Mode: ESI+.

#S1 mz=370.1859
81.0701: 82 [C6H9+], 84.0445: 752, 85.0107: 41, 85.0649: 69 [C5H9O+], 94.0652: 180, 109.0648: 106 [C7H9O+], 111.0263: 77, 116.0165: 47, 118.0321: 49, 127.0754: 133 [C7H11O2+], 128.0528: 999, 167.0526: 32, 184.0791: 113, 310.1472: 65, 335.1485: 33
Interpretation: Best ion formula, uncertain: C18H28NO7+. This scan alone may not settle the call. Estimated probability 0.90. Observed at 5.8 min.

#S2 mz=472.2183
101.0597: 403 [C5H9O2+], 117.0547: 559 [C5H9O3+], 129.0911: 977 [C7H13O2+], 299.1282: 344, 313.1438: 475 [C19H21O4+ (C3H13NO6 lost)], 317.1389: 328, 331.1541: 368 [C19H23O5+ (C3H11NO5 lost)], 341.1385: 417 [C20H21O5+ (C2H13NO5 lost)], 345.1335: 327 [C19H21O6+ (C3H13NO4 lost)], 359.1490: 645 [C20H23O6+ (C2H11NO4 lost)], 373.1649: 490 [C21H25O6+ (CH9NO4 lost)], 377.1603: 523 [C20H25O7+ (C2H9NO3 lost)], 387.1428: 420, 391.1776: 668, 405.1559: 584 [C21H25O8+ (CH9NO2 lost)], 419.1686: 923, 423.1697: 528, 437.1843: 999
Interpretation: The ion is C22H34NO10+. Estimated probability 0.99. Observed at 6.0 min.

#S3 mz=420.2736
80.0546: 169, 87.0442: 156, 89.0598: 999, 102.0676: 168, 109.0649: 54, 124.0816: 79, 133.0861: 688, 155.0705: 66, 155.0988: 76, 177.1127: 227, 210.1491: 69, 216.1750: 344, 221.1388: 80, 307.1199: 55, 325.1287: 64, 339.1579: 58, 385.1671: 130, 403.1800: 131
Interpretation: Tentative formulas, best first: C24H38NO5+ (score 0.18, explains 68%). Low-mass fragments fit 155.0705 C8H11O3+, 109.0649 C7H9O+, 89.0598 C4H9O2+, 87.0442 C4H7O2+. Commonly read as 89.0598 (polyethylene glycol unit), though other structures fit. Observed at 5.7 min.

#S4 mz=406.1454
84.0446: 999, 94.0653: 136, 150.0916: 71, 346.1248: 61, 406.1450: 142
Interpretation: Tentative formulas, best first: C24H21FNO4+ (score 0.22, explains 75%); C15H24N3O10+ (score 0.10, explains 75%). Low-mass fragments fit 150.0916 C9H12NO+, 94.0653 C6H8N+, 84.0446 C4H6NO+. Commonly read as 84.0446 (glutamate or glutamine fragment), though other structures fit. Observed at 6.5 min.

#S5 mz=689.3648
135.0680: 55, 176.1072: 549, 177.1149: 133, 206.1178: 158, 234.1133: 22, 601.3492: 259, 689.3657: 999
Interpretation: Tentative formulas, best first: C36H53N2O11+ (score 0.29, explains 95%). Observed at 6.0 min.

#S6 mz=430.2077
229.1223: 410 [C15H17O2+], 257.1172: 475, 271.1330: 427 [C17H19O3+ (C3H13NO6 lost)], 275.1281: 495, 289.1434: 409 [C17H21O4+ (C3H11NO5 lost)], 303.1226: 487 [C17H19O5+ (C3H13NO4 lost)], 317.1386: 841 [C18H21O5+ (C2H11NO4 lost)], 321.1336: 397 [C17H21O6+ (C3H11NO3 lost)], 331.1540: 400 [C19H23O5+ (CH9NO4 lost)], 335.1491: 733 [C18H23O6+ (C2H9NO3 lost)], 345.1335: 546 [C19H21O6+ (CH11NO3 lost)], 349.1650: 641 [C19H25O6+ (CH7NO3 lost)], 353.1595: 421 [C18H25O7+ (C2H7NO2 lost)], 363.1435: 862 [C19H23O7+ (CH9NO2 lost)], 367.1777: 552, 377.1588: 617, 381.1549: 696 [C19H25O8+ (CH7NO lost)], 395.1685: 999
Interpretation: Ion C20H32NO9+, likely [M+NH4]+ of C20H28O9; structure open. Estimated probability 0.95. Observed at 6.5 min.

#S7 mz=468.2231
267.1378: 262, 309.1488: 278 [C20H21O3+ (C3H13NO6 lost)], 313.1434: 246, 327.1596: 281 [C20H23O4+ (C3H11NO5 lost)], 341.1382: 246 [C20H21O5+ (C3H13NO4 lost)], 341.1758: 233 [C21H25O4+ (C2H9NO5 lost)], 355.1542: 414 [C21H23O5+ (C2H11NO4 lost)], 369.1700: 283 [C22H25O5+ (CH9NO4 lost)], 373.1651: 442 [C21H25O6+ (C2H9NO3 lost)], 383.1464: 274, 387.1818: 452 [C22H27O6+ (CH7NO3 lost)], 391.1781: 256, 401.1583: 350, 405.1944: 385, 415.1720: 506, 419.1733: 290, 433.1849: 999, 451.2005: 418
Interpretation: Ion C23H34NO9+, likely [M+NH4]+ of C23H30O9; structure open. Estimated probability 0.93. Observed at 6.6 min.

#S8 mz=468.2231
309.1486: 272 [C20H21O3+ (C3H13NO6 lost)], 313.1438: 289, 327.1591: 340 [C20H23O4+ (C3H11NO5 lost)], 355.1541: 482 [C21H23O5+ (C2H11NO4 lost)], 359.1489: 263 [C20H23O6+ (C3H11NO3 lost)], 369.1700: 388 [C22H25O5+ (CH9NO4 lost)], 373.1651: 415 [C21H25O6+ (C2H9NO3 lost)], 387.1809: 635 [C22H27O6+ (CH7NO3 lost)], 391.1792: 277, 397.1633: 310, 401.1625: 417, 405.1524: 283, 405.1988: 418 [C18H31NO9+•], 415.1752: 736 [C23H27O7+ (2 H2O + NH3 lost)], 419.1766: 324, 433.1424: 413, 433.1915: 999, 451.2052: 509
Interpretation: The ion is C23H34NO9+. Estimated probability 0.99. Observed at 6.1 min.

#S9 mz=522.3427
93.0700: 184 [C7H9+], 95.0494: 161 [C6H7O+], 107.0858: 155 [C8H11+], 109.0652: 198 [C7H9O+], 110.0966: 403 [C7H12N+], 119.0856: 154 [C9H11+], 123.0806: 141 [C8H11O+], 135.0806: 147 [C9H11O+], 145.1012: 143 [C11H13+], 163.0755: 139 [C10H11O2+], 434.3286: 142, 441.1862: 216, 469.1759: 162, 487.1890: 285, 487.2374: 149, 504.3316: 158 [C29H46NO6+ (H2O lost)], 505.2052: 163, 522.3448: 999 [C29H48NO7+ (precursor)]
Interpretation: Best ion formula, uncertain: C29H48NO7+. Estimated probability 0.82. Observed at 6.5 min.

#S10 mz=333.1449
160.1121: 31, 188.1071: 50 [C12H14NO+ (C5H7NO4 lost)], 216.1021: 85 [C13H14NO2+ (C4H7NO3 lost)], 227.1433: 31, 228.1020: 63 [C14H14NO2+ (C3H7NO3 lost)], 258.1149: 30, 269.1539: 32, 273.1244: 145 [C15H17N2O3+ (C2H4O2 lost)], 287.1645: 37, 297.1490: 34, 301.1187: 999 [C16H17N2O4+ (CH4O lost)], 315.1595: 78
Interpretation: Ion C17H21N2O5+, likely [M+H]+ of C17H20N2O5; structure open. Estimated probability 0.85. Observed at 6.3 min.

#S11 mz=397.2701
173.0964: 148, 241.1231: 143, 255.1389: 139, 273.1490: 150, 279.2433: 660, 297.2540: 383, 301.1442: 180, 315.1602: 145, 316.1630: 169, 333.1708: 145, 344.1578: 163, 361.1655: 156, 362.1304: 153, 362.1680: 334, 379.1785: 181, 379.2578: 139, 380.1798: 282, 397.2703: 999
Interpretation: The ion is C21H37N2O5+. This scan alone may not settle the call. Some main peaks are unassigned, so the spectrum may be mixed. Observed at 5.7 min.

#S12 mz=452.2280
118.0865: 984, 297.1490: 246, 311.1646: 335 [C20H23O3+ (C3H11NO5 lost)], 339.1595: 400 [C21H23O4+ (C2H11NO4 lost)], 343.1544: 269 [C20H23O5+ (C3H11NO3 lost)], 353.1749: 272 [C22H25O4+ (CH9NO4 lost)], 357.1324: 262, 357.1699: 441 [C21H25O5+ (C2H9NO3 lost)], 371.1859: 597 [C22H27O5+ (CH7NO3 lost)], 385.1653: 341 [C22H25O6+ (CH9NO2 lost)], 389.1579: 287, 389.1972: 379 [C22H29O6+ (CH5NO2 lost)], 399.1797: 647 [C23H27O6+ (2 H2O + NH3 lost)], 403.1805: 324, 417.1502: 330, 417.1955: 999, 435.1581: 277, 435.2106: 686
Interpretation: The ion is C23H34NO8+. Estimated probability 0.99. Observed at 6.7 min.

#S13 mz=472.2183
109.0650: 410 [C7H9O+], 117.0549: 487 [C5H9O3+], 141.0912: 518 [C8H13O2+], 271.1328: 417, 285.1483: 398, 299.1281: 425, 313.1436: 402 [C19H21O4+ (C3H13NO6 lost)], 331.1541: 532 [C19H23O5+ (C3H11NO5 lost)], 345.1330: 456 [C19H21O6+ (C3H13NO4 lost)], 345.1703: 395 [C20H25O5+ (C2H9NO5 lost)], 359.1490: 760 [C20H23O6+ (C2H11NO4 lost)], 377.1598: 748 [C20H25O7+ (C2H9NO3 lost)], 387.1389: 411, 391.1749: 630 [C21H27O7+ (CH7NO3 lost)], 405.1513: 723, 419.1645: 724, 423.1644: 571 [C21H27O9+ (CH7NO lost)], 437.1778: 999
Interpretation: Ion C22H34NO10+, likely [M+NH4]+ of C22H30O10; structure open. Estimated probability 0.95. Observed at 6.6 min.

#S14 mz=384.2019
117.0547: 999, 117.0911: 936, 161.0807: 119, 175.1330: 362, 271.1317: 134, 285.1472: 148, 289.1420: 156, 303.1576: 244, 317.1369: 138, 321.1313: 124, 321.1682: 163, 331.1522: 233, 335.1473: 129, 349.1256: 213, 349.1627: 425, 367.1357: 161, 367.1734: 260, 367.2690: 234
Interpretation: The ion is C19H30NO7+. This scan alone may not settle the call. Observed at 6.1 min.

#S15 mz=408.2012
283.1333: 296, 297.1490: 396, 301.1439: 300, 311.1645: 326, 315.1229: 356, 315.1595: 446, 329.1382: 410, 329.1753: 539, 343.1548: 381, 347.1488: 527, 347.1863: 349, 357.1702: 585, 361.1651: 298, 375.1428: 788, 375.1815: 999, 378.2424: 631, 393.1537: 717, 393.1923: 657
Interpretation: Reads as metal adduct ion. Estimated probability 0.80. Observed at 6.6 min.

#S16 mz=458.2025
257.1173: 332, 285.1125: 352, 299.1282: 451 [C18H19O4+ (C3H13NO6 lost)], 303.1231: 356, 317.1385: 498 [C18H21O5+ (C3H11NO5 lost)], 331.1544: 333 [C19H23O5+ (C2H9NO5 lost)], 345.1334: 651 [C19H21O6+ (C2H11NO4 lost)], 359.1488: 449 [C20H23O6+ (CH9NO4 lost)], 363.1436: 633 [C19H23O7+ (C2H9NO3 lost)], 373.1279: 366 [C20H21O7+ (CH11NO3 lost)], 377.1594: 744 [C20H25O7+ (CH7NO3 lost)], 391.1371: 626, 395.1710: 516 [C20H27O8+ (CH5NO2 lost)], 405.1538: 601 [C21H25O8+ (2 H2O + NH3 lost)], 405.1932: 386, 409.1475: 527, 423.1609: 999, 441.1750: 392 [C21H29O10+ (NH3 lost)]
Interpretation: Ion C21H32NO10+, likely [M+NH4]+ of C21H28O10; structure open. Estimated probability 0.97. Observed at 5.9 min.

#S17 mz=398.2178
129.0911: 716 [C7H13O2+], 257.1174: 363, 271.1329: 296 [C17H19O3+ (C3H13NO4 lost)], 285.1122: 299 [C17H17O4+ (C3H15NO3 lost)], 289.1434: 311 [C17H21O4+ (C3H11NO3 lost)], 299.1642: 307 [C19H23O3+ (CH9NO4 lost)], 303.1228: 442 [C17H19O5+ (C3H13NO2 lost)], 317.1385: 570 [C18H21O5+ (C2H11NO2 lost)], 317.1751: 408 [C19H25O4+ (CH7NO3 lost)], 331.1177: 294, 335.1490: 533 [C18H23O6+ (C2H9NO lost)], 345.1325: 393, 345.1702: 623 [C20H25O5+ (2 H2O + NH3 lost)], 349.1283: 353, 363.1435: 999, 363.1815: 704 [C20H27O6+ (H2O + NH3 lost)], 381.1540: 721, 381.1925: 351
Interpretation: Ion C20H32NO7+, likely [M+NH4]+ of C20H28O7; structure open. Estimated probability 0.98. Observed at 6.1 min.

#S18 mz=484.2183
99.0443: 313 [C5H7O2+], 184.0737: 255 [C9H12O4+•], 325.1436: 319 [C20H21O4+ (C3H13NO6 lost)], 329.1388: 280, 343.1548: 379 [C20H23O5+ (C3H11NO5 lost)], 353.1380: 272 [C21H21O5+ (C2H13NO5 lost)], 357.1703: 273 [C21H25O5+ (C2H9NO5 lost)], 371.1491: 428 [C21H23O6+ (C2H11NO4 lost)], 385.1647: 416 [C22H25O6+ (CH9NO4 lost)], 389.1599: 483 [C21H25O7+ (C2H9NO3 lost)], 399.1402: 253, 403.1764: 529 [C22H27O7+ (CH7NO3 lost)], 417.1525: 463, 421.1919: 296, 431.1636: 702, 435.1655: 331 [C22H27O9+ (CH7NO lost)], 449.1791: 999, 467.1936: 403
Interpretation: The ion is C23H34NO10+. Estimated probability 1.00. Observed at 6.1 min.

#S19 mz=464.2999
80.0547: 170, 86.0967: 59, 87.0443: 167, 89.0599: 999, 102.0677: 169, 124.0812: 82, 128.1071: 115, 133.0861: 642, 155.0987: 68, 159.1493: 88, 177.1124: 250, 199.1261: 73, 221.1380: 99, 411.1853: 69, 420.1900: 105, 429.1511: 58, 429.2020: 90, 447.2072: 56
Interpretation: Tentative formulas, best first: C26H42NO6+ (score 0.09, explains 55%). Low-mass fragments fit 159.1493 C8H19N2O+, 128.1071 C7H14NO+, 89.0599 C4H9O2+, 87.0443 C4H7O2+, 86.0967 C5H12N+. Commonly read as 89.0599 (polyethylene glycol unit), though other structures fit. Observed at 5.9 min.

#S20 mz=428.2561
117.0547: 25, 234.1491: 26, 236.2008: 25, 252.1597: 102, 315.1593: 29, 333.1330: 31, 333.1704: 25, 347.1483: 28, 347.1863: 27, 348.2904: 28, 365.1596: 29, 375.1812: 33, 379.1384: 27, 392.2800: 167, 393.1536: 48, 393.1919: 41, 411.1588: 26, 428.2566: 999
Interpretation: Losses from the precursor: HCl to 392.2800, HPO3 to 348.2904. Low-mass fragments fit 117.0547 C5H9O3+. Observed at 6.5 min.

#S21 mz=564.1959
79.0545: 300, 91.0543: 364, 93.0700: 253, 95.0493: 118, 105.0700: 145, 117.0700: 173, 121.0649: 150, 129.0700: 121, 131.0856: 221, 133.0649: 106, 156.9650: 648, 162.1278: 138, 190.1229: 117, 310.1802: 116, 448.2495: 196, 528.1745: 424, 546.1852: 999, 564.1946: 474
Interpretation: Losses from the precursor: H2O to 546.1852, 2 H2O to 528.1745. Low-mass fragments fit 162.1278 C11H16N+, 131.0856 C10H11+, 129.0700 C10H9+, 121.0649 C8H9O+, 117.0700 C9H9+, 105.0700 C8H9+, 95.0493 C6H7O+, 93.0700 C7H9+, 91.0543 C7H7+, 79.0545 C6H7+. Commonly read as 91.0543 (benzyl or tropylium), though other structures fit. Observed at 6.3 min.

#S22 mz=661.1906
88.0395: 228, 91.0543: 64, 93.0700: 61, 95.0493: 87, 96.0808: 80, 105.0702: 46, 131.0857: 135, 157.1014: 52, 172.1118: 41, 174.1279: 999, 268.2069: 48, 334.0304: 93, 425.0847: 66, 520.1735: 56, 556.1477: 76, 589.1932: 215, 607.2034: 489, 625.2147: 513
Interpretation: Losses from the precursor: HCl to 625.2147. Low-mass fragments fit 174.1279 C12H16N+, 157.1014 C12H13+, 131.0857 C10H11+, 96.0808 C6H10N+, 95.0493 C6H7O+, 93.0700 C7H9+, 91.0543 C7H7+, 88.0395 C3H6NO2+. Observed at 6.0 min.

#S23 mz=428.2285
89.0599: 385 [C4H9O2+], 117.0548: 365 [C5H9O3+], 133.0861: 313, 141.0911: 864 [C8H13O2+], 252.1598: 582 [C14H22NO3+ (C7H12O5 lost)], 315.1594: 249 [C19H23O4+ (C2H11NO4 lost)], 333.1332: 393 [C18H21O6+ (C3H13NO2 lost)], 347.1489: 302 [C19H23O6+ (C2H11NO2 lost)], 347.1861: 258 [C20H27O5+ (CH7NO3 lost)], 361.1273: 256, 361.1652: 275 [C20H25O6+ (CH9NO2 lost)], 365.1596: 308 [C19H25O7+ (C2H9NO lost)], 375.1811: 388 [C21H27O6+ (2 H2O + NH3 lost)], 379.1381: 277, 392.2802: 999, 393.1536: 531, 393.1923: 464 [C21H29O7+ (H2O + NH3 lost)], 411.1573: 277
Interpretation: Best ion formula, uncertain: C21H34NO8+. Estimated probability 0.84. Observed at 6.4 min.

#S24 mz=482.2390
107.0857: 295 [C8H11+], 109.0649: 343 [C7H9O+], 186.1129: 454 [C9H16NO3+], 327.1597: 369, 341.1757: 354 [C21H25O4+ (C3H11NO5 lost)], 355.1545: 293 [C21H23O5+ (C3H13NO4 lost)], 369.1704: 435 [C22H25O5+ (C2H11NO4 lost)], 383.1861: 390 [C23H27O5+ (CH9NO4 lost)], 387.1361: 291, 387.1853: 422, 397.1660: 359 [C23H25O6+ (CH11NO3 lost)], 401.1997: 536, 415.1801: 413, 419.2170: 340, 429.1918: 691 [C24H29O7+ (2 H2O + NH3 lost)], 433.1941: 343, 447.2072: 999, 465.2238: 502
Interpretation: The ion is C24H36NO9+. Estimated probability 0.99. Observed at 6.7 min.

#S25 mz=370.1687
81.0701: 79 [C6H9+], 84.0446: 754 [C4H6NO+], 85.0108: 43 [C4H5S+], 85.0650: 66 [C5H9O+], 94.0652: 177 [C6H8N+], 109.0649: 103 [C7H9O+], 111.0264: 72 [C6H7S+], 116.0165: 43 [C4H6NOS+], 118.0322: 49 [C4H8NOS+], 127.0755: 131 [C7H11O2+], 128.0529: 999 [C6H10NS+], 167.0526: 30, 184.0792: 111 [C9H14NOS+ (C9H14O4 lost)], 310.1473: 76 [C16H24NO3S+ (C2H4O2 lost)], 335.1490: 40, 353.1595: 30, 370.1682: 111 [C18H28NO5S+ (precursor)]
Interpretation: Ion C18H28NO5S+, likely [M+H]+ of C18H27NO5S; structure open. Estimated probability 0.83. Observed at 5.9 min.

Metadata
Source given for the study: Ocean Environmental Samples
MS platform: Q Exactive
Sample: method: Q Exactive
Data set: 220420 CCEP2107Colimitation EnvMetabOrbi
